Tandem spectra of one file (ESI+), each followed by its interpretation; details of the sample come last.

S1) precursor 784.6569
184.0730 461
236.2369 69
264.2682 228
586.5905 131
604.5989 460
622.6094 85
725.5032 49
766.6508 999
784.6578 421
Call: Losses from the precursor: H2O to 766.6508, C6H12O6 to 604.5989. RT 478 s.

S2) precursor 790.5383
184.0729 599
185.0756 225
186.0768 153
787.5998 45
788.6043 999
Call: Best ion formula, uncertain: C43H78NNaO8P+. Another ion of the same compound would help confirm this. RT 426 s.

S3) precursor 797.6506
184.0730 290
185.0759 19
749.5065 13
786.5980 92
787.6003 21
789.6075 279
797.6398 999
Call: Composition C46H90N2O6P+; not identified further. RT 431 s.

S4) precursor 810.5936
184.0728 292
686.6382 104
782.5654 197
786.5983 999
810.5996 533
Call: Best ion formula, uncertain: C46H85NO8P+. RT 547 s.

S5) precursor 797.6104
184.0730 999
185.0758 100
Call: Best ion formula, uncertain: C45H86N2O7P+. RT 400 s.
Peak formulas, by exact mass: 184.0730 C5H15NO4P+

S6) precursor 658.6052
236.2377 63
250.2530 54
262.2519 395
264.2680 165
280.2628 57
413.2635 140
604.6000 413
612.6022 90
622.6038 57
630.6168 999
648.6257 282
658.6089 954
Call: Tentatively the lipid Cer 41:1;O2 (C41H81NO3, [M+Na]+). RT 521 s.
Peak formulas, by exact mass: 236.2377 C16H30N+; 250.2530 C17H32N+; 264.2680 C18H34N+; 612.6022 C40H79NNaO+ loss of CH2O2; 630.6168 C40H81NNaO2+ loss of CO; 658.6089 C41H81NNaO3+ precursor

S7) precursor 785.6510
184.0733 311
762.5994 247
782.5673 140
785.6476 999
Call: C45H90N2O6P+; most likely C45H89N2O6P as [M+H]+. No structure assigned. RT 464 s.

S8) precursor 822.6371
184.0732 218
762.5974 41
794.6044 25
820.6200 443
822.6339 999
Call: Best ion formula, uncertain: C48H89NO7P+. RT 444 s.

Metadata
Source: Homo sapiens
Sample metadata: material: plasma
Title: Metabolomics Workbench ST000668 - GNPS - Diet manipulation on the lipidome
